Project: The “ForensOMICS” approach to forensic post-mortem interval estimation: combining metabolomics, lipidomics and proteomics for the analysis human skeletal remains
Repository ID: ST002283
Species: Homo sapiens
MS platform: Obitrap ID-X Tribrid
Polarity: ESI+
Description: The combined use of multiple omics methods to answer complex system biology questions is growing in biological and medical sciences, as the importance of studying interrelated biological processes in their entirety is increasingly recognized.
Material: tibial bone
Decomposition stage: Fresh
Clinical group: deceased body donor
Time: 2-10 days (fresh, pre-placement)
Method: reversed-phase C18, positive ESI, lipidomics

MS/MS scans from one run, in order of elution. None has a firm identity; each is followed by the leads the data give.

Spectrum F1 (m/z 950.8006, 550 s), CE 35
95.085|11 (C7H11+), 97.101|5 (C7H13+), 107.085|6 (C8H11+), 109.101|16 (C8H13+), 119.085|3, 121.101|11 (C9H13+), 123.117|3, 133.101|3, 135.117|7 (C10H15+), 147.117|3, 149.132|5 (C11H17+), 151.112|6 (C10H15O+), 159.117|3, 163.149|3, 179.143|3, 247.242|3, 259.205|4 (C18H27O+), 265.252|9 (C18H33O+), 277.216|20 (C18H29O2+), 295.226|5 (C18H31O3+), 339.289|15 (C21H39O3+), 351.253|5 (C21H35O4+), 417.336|3, 491.373|17 (C30H51O5+), 493.389|100 (C30H53O5+), 517.425|4, 533.420|57 (C33H57O5+), 577.519|3, 603.535|76 (C39H71O4+), 615.498|68, 617.513|3, 633.508|26 (C39H69O6+), 773.628|19, 879.742|3, 881.759|3, 897.753|8 (C57H101O7+ (loss of 2 H2O + NH3))
Call: Best ion formula, uncertain: C57H108NO9+.

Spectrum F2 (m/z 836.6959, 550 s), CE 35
89.060|92, 93.070|11 (C7H9+), 95.085|30 (C7H11+), 97.101|9 (C7H13+), 109.101|19 (C8H13+), 111.117|9 (C8H15+), 117.091|15 (C6H13O2+), 121.101|17 (C9H13+), 123.117|9 (C9H15+), 131.070|11 (C6H11O3+), 133.086|76, 134.089|12, 135.117|9 (C10H15+), 177.112|35, 221.138|12, 293.211|19 (C18H29O3+), 318.690|8, 339.290|29 (C21H39O3+), 341.341|10 (C22H45O2+), 481.285|8, 507.442|20 (C32H59O4+), 509.385|12 (C30H53O6+), 523.471|12 (C33H63O4+), 535.400|8 (C32H55O6+), 536.403|34, 537.376|8 (C31H53O7+), 537.413|100 (C32H57O6+), 554.348|11, 563.392|10, 575.503|12 (C37H67O4+), 577.518|19 (C37H69O4+), 603.534|43 (C39H71O4+), 605.543|25, 653.604|16 (C41H81O5+ (loss of C9H13NO3)), 777.597|20, 801.661|35 (C50H89O7+ (loss of H2O + NH3))
Call: Best ion formula, uncertain: C50H94NO8+. The spectrum may be mixed.

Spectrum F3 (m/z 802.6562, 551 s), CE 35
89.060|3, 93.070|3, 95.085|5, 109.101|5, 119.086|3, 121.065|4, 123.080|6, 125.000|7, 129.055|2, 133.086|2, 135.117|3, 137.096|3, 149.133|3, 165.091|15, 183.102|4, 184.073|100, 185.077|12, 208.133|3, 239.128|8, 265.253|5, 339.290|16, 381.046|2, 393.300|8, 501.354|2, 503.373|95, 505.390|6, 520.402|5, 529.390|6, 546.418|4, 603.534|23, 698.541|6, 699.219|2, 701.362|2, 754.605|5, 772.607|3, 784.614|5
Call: Low-mass fragments fit 123.080 C8H11O+, 95.085 C7H11+. Formula: undetermined. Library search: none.

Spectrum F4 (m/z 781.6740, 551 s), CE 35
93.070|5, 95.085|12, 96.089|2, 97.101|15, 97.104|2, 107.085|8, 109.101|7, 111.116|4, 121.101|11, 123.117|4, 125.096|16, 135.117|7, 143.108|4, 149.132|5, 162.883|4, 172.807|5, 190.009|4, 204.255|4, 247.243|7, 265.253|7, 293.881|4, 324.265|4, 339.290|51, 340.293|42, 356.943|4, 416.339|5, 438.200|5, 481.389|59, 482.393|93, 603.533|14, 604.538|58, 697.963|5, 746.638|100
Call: Likely formula C47H86O7 ([M+NH4]+, ion C47H90NO7+). Class: Glycerolipids. What was isolated is the M+1 isotope of that ion.

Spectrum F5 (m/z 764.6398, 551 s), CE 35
93.070|2, 95.085|8 (C7H11+), 97.101|5 (C7H13+), 107.085|3, 109.101|7 (C8H13+), 111.117|2, 121.101|4, 123.117|1, 125.096|2, 127.075|3, 135.117|5 (C10H15+), 137.133|1, 149.132|2, 155.107|1, 173.118|1, 239.237|1, 247.242|2, 265.253|5 (C18H33O+), 313.274|2, 339.289|5 (C21H39O3+), 464.375|1, 465.358|100 (C28H49O5+), 467.373|6 (C28H51O5+), 481.391|2, 482.390|3, 491.374|25 (C30H51O5+), 493.389|10 (C30H53O5+), 519.402|1, 549.488|2, 575.503|10 (C37H67O4+ (loss of C9H19NO3)), 577.519|6 (C37H69O4+ (loss of C9H17NO3)), 578.521|1, 603.535|40 (C39H71O4+ (loss of C7H15NO3)), 747.615|1
Call: Best ion formula, uncertain: C46H86NO7+.

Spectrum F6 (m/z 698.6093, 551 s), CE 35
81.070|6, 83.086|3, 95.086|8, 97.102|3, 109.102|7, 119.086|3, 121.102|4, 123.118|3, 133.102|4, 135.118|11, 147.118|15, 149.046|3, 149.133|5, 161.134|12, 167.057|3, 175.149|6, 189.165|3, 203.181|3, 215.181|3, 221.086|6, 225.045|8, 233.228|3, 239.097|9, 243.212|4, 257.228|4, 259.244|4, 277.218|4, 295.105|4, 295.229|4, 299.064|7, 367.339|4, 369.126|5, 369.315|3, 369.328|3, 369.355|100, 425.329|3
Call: Best ion formula, uncertain: C45H80NO4+. This scan alone may not settle the call. Much of the strong signal is not assigned to this ion.

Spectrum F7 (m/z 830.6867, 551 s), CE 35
91.054|6 (C7H7+), 93.070|13 (C7H9+), 95.049|7 (C6H7O+), 95.085|17 (C7H11+), 105.070|9 (C8H9+), 107.085|12 (C8H11+), 109.101|8 (C8H13+), 119.085|6 (C9H11+), 121.101|11 (C9H13+), 133.101|8, 135.117|12 (C10H15+), 151.112|5 (C10H15O+), 161.132|8 (C12H17+), 163.111|5 (C11H15O+), 179.143|31 (C12H19O+), 184.073|13 (C9H12O4+•), 185.077|6, 185.132|7 (C14H17+), 203.143|5 (C14H19O+), 221.153|36 (C14H21O2+), 239.164|7 (C14H23O3+), 277.216|32 (C18H29O2+), 295.190|7 (C17H27O4+), 503.373|5 (C31H51O5+), 519.441|61 (C33H59O4+), 531.404|92 (C33H55O5+), 533.420|40 (C33H57O5+), 548.332|5, 557.420|15 (C35H57O5+), 559.436|100 (C35H59O5+), 575.503|39 (C37H67O4+), 587.467|23 (C37H63O5+), 613.482|15 (C39H65O5+), 615.498|15 (C39H67O5+), 714.535|6, 742.567|6
Call: Likely formula C51H88O7 ([M+NH4]+, ion C51H92NO7+).

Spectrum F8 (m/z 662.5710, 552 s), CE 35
89.060|49, 90.950|15, 95.086|15 (C7H11+), 100.856|14, 120.882|15, 133.086|27, 203.180|18 (C15H23+), 269.226|24 (C20H29+), 341.305|100 (C21H41O3+), 627.536|21 (C41H71O4+ (loss of H2O + NH3))
Call: Best ion formula, uncertain: C41H76NO5+.

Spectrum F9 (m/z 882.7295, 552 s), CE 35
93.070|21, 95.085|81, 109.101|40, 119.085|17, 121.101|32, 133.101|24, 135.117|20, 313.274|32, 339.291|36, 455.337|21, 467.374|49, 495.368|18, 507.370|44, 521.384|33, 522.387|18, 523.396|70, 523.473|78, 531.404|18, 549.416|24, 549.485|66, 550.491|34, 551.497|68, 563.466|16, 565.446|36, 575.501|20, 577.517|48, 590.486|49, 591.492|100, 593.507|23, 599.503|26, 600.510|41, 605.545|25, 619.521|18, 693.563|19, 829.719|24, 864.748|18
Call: Low-mass fragments fit 135.117 C10H15+, 121.101 C9H13+, 119.085 C9H11+, 109.101 C8H13+, 95.085 C7H11+, 93.070 C7H9+. Formula: undetermined. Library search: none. The spectrum may be mixed.

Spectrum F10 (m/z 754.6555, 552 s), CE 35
85.101|2, 93.070|2, 95.085|10 (C7H11+), 97.101|13 (C7H13+), 107.085|6 (C8H11+), 109.101|7 (C8H13+), 111.117|2, 121.101|6 (C9H13+), 123.117|3, 125.096|10 (C8H13O+), 135.117|2, 137.132|2, 143.107|2, 149.133|2, 199.133|4, 234.754|1, 239.237|5 (C16H31O+), 247.242|2, 257.247|2, 265.252|6 (C18H33O+), 291.230|1, 313.253|2, 313.274|49 (C19H37O3+), 339.290|36 (C21H39O3+), 341.305|2, 389.343|3, 407.353|6, 453.359|2, 455.374|41 (C27H51O5+), 463.378|2, 480.379|1, 481.390|93 (C29H53O5+), 481.430|3, 487.489|1, 577.520|48 (C37H69O4+ (loss of C8H19NO3)), 719.619|100 (C45H83O6+ (loss of H2O + NH3))
Call: Best ion formula, uncertain: C45H88NO7+.

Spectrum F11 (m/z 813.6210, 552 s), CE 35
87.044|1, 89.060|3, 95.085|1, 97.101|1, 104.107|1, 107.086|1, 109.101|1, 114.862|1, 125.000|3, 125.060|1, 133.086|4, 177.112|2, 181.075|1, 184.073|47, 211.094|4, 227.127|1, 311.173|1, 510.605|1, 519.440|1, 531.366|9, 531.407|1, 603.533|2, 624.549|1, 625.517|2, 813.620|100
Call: Low-mass fragments fit 89.060 C4H9O2+. Formula: undetermined. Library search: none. The spectrum may be mixed.

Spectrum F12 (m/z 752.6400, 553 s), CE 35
85.101|3, 95.085|28 (C7H11+), 97.101|3, 107.085|2, 109.101|26 (C8H13+), 121.101|4 (C9H13+), 123.116|3, 135.116|5 (C10H15+), 137.132|2, 141.091|2, 149.132|3, 155.106|5 (C9H15O2+), 159.101|2, 173.117|5 (C9H17O3+), 227.200|2, 239.236|2, 265.253|4 (C18H33O+), 313.274|4, 439.379|4, 451.343|2, 453.358|77 (C27H49O5+), 453.395|2, 465.358|8 (C28H49O5+), 467.373|26 (C28H51O5+), 478.361|2, 479.374|100 (C29H51O5+), 481.389|7 (C29H53O5+), 493.389|51 (C30H53O5+), 507.405|3, 523.472|3, 549.490|3, 563.452|3, 563.503|58 (C36H67O4+ (loss of C9H19NO3)), 577.519|44 (C37H69O4+ (loss of C8H17NO3)), 591.495|2, 605.539|2
Call: Best ion formula, uncertain: C45H86NO7+.

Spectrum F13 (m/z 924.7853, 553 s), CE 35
95.085|13 (C7H11+), 97.101|3, 107.085|4, 109.101|11 (C8H13+), 119.085|3, 121.101|5 (C9H13+), 125.096|3, 133.101|4, 135.117|5 (C10H15+), 149.132|4, 151.111|5 (C10H15O+), 161.132|3, 163.112|3, 179.143|3, 265.252|5 (C18H33O+), 277.216|18 (C18H29O2+), 293.212|3, 295.226|4 (C18H31O3+), 313.274|7 (C19H37O3+), 339.290|7 (C21H39O3+), 351.254|3, 467.374|46 (C28H51O5+), 491.374|13 (C30H51O5+), 493.390|52 (C30H53O5+), 507.405|33 (C31H55O5+), 533.421|46, 577.519|100 (C37H69O4+), 578.523|6, 579.527|5, 589.483|31, 593.511|3, 607.493|13 (C37H67O6+), 615.499|39, 633.509|14, 747.615|18, 871.738|12 (C55H99O7+ (loss of 2 H2O + NH3))
Call: Best ion formula, uncertain: C55H106NO9+.

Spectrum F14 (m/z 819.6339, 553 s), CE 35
89.060|53, 95.085|17 (C7H11+), 97.101|9 (C7H13+), 109.101|12 (C8H13+), 133.086|46, 135.117|12 (C10H15+), 177.112|17, 184.073|10, 196.169|12, 221.138|10, 224.165|100, 225.168|37, 261.222|12 (C18H29O+), 313.273|10 (C19H37O3+), 377.268|9 (C23H37O4+), 505.351|12 (C28H50NaO6+), 519.403|15, 520.408|17, 523.472|38 (C33H63O4+), 537.434|19 (C29H61O8+), 545.458|20 (C35H61O4+), 548.442|11, 551.501|13, 559.395|12 (C32H56NaO6+), 563.464|38, 576.507|18, 577.516|11, 578.521|15, 591.498|16, 658.515|32 (C39H71NaO6+•), 671.523|23 (C40H72NaO6+ (loss of C7H16O3)), 741.600|38, 742.610|15, 759.607|21 (C45H84NaO7+ (loss of C2H4O2)), 787.605|19 (C46H84NaO8+ (loss of CH4O)), 819.631|57 (C47H88NaO9+ precursor)
Call: Best ion formula, uncertain: C47H88NaO9+. This ion alone may not settle the call. The spectrum may be mixed.

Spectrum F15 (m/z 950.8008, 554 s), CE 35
95.085|18 (C7H11+), 97.101|6 (C7H13+), 105.070|3, 107.085|6 (C8H11+), 109.101|18 (C8H13+), 111.080|3, 119.085|4, 121.101|10 (C9H13+), 123.117|4 (C9H15+), 133.101|3, 135.117|10 (C10H15+), 147.117|3, 149.132|7 (C11H17+), 151.111|6 (C10H15O+), 163.112|4, 173.117|3, 247.242|4 (C18H31+), 259.205|3, 265.253|10 (C18H33O+), 277.216|17 (C18H29O2+), 295.226|5 (C18H31O3+), 339.290|13 (C21H39O3+), 351.254|6 (C21H35O4+), 491.374|15 (C30H51O5+), 493.390|100 (C30H53O5+), 533.420|55 (C33H57O5+), 577.519|3, 603.535|86 (C39H71O4+), 604.535|3, 605.541|3, 615.498|60, 617.511|4 (C39H69O5+), 631.494|3, 633.509|30 (C39H69O6+), 773.630|17, 897.753|13 (C57H101O7+ (loss of 2 H2O + NH3))
Call: Best ion formula, uncertain: C57H108NO9+.

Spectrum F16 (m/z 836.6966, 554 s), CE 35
89.060|79, 90.063|11, 93.070|17 (C7H9+), 95.049|15 (C6H7O+), 95.085|28 (C7H11+), 97.101|24 (C7H13+), 107.085|13 (C8H11+), 109.101|23 (C8H13+), 117.091|22 (C6H13O2+), 121.101|14 (C9H13+), 133.086|100, 135.117|21 (C10H15+), 160.128|23, 163.143|18, 177.112|78, 191.881|20, 265.254|21, 293.211|35 (C18H29O3+), 439.710|22, 509.387|30, 535.400|27 (C32H55O6+), 536.403|63, 537.412|95 (C32H57O6+), 554.351|31, 577.521|32, 591.934|24, 603.536|59 (C39H71O4+), 605.544|28, 693.207|23, 812.556|26
Call: Best ion formula, uncertain: C50H94NO8+.
